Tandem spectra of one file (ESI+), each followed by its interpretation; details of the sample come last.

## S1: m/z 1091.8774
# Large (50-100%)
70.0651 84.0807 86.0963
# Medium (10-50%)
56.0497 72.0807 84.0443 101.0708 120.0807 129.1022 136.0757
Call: By mass alone: 101.0708 C4H9N2O+, 86.0963 C5H12N+, 84.0807 C5H10N+, 84.0443 C4H6NO+, 72.0807 C4H10N+, 70.0651 C4H8N+, 56.0497 C3H6N+. Commonly read as 86.0963 (leucine or isoleucine immonium), 84.0807 (lysine or pipecolate immonium), 84.0443 (glutamate or glutamine fragment), though other structures fit. tR 5.5 min.

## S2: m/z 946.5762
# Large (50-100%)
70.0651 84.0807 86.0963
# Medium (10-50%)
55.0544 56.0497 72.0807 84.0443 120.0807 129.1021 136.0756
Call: By mass alone: 86.0963 C5H12N+, 84.0807 C5H10N+, 84.0443 C4H6NO+, 72.0807 C4H10N+, 70.0651 C4H8N+, 56.0497 C3H6N+, 55.0544 C4H7+. Commonly read as 86.0963 (leucine or isoleucine immonium), 84.0807 (lysine or pipecolate immonium), 84.0443 (glutamate or glutamine fragment), though other structures fit. tR 5.5 min.

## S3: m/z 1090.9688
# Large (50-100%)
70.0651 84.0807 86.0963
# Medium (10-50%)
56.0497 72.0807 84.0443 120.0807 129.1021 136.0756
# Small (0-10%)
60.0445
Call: By mass alone: 86.0963 C5H12N+, 84.0807 C5H10N+, 84.0443 C4H6NO+, 72.0807 C4H10N+, 70.0651 C4H8N+, 60.0445 C2H6NO+, 56.0497 C3H6N+. Commonly read as 86.0963 (leucine or isoleucine immonium), 84.0807 (lysine or pipecolate immonium), 84.0443 (glutamate or glutamine fragment), though other structures fit. tR 5.5 min.

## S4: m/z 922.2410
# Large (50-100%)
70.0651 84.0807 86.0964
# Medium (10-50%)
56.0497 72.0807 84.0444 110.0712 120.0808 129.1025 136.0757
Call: By mass alone: 110.0712 C5H8N3+, 86.0964 C5H12N+, 84.0807 C5H10N+, 84.0444 C4H6NO+, 72.0807 C4H10N+, 70.0651 C4H8N+, 56.0497 C3H6N+. Commonly read as 110.0712 (histidine immonium), 86.0964 (leucine or isoleucine immonium), 84.0807 (lysine or pipecolate immonium), though other structures fit. tR 5.6 min.

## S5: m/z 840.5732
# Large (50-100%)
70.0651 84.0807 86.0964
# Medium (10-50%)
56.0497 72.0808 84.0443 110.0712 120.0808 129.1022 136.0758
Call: By mass alone: 110.0712 C5H8N3+, 86.0964 C5H12N+, 84.0807 C5H10N+, 84.0443 C4H6NO+, 72.0808 C4H10N+, 70.0651 C4H8N+, 56.0497 C3H6N+. Commonly read as 110.0712 (histidine immonium), 86.0964 (leucine or isoleucine immonium), 84.0807 (lysine or pipecolate immonium), though other structures fit. tR 5.6 min.

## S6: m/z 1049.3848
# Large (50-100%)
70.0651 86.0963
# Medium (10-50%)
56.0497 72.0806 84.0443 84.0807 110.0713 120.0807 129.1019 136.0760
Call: By mass alone: 110.0713 C5H8N3+, 86.0963 C5H12N+, 84.0807 C5H10N+, 84.0443 C4H6NO+, 72.0806 C4H10N+, 70.0651 C4H8N+, 56.0497 C3H6N+. Commonly read as 110.0713 (histidine immonium), 86.0963 (leucine or isoleucine immonium), 84.0807 (lysine or pipecolate immonium), though other structures fit. tR 5.6 min.

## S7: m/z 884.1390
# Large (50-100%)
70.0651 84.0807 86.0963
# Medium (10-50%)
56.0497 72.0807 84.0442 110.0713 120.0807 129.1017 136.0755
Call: By mass alone: 110.0713 C5H8N3+, 86.0963 C5H12N+, 84.0807 C5H10N+, 84.0442 C4H6NO+, 72.0807 C4H10N+, 70.0651 C4H8N+, 56.0497 C3H6N+. Commonly read as 110.0713 (histidine immonium), 86.0963 (leucine or isoleucine immonium), 84.0807 (lysine or pipecolate immonium), though other structures fit. tR 5.6 min.

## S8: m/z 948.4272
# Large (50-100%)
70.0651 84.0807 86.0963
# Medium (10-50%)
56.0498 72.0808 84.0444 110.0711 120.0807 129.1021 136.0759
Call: By mass alone: 110.0711 C5H8N3+, 86.0963 C5H12N+, 84.0807 C5H10N+, 84.0444 C4H6NO+, 72.0808 C4H10N+, 70.0651 C4H8N+, 56.0498 C3H6N+. Commonly read as 110.0711 (histidine immonium), 86.0963 (leucine or isoleucine immonium), 84.0807 (lysine or pipecolate immonium), though other structures fit. tR 5.6 min.

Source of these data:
Organism: Mus musculus
Mass spectrometer: Q Exactive
Material: liver
Extract: 70% methanol
Project: BAAT knockout mouse metabolome
Repository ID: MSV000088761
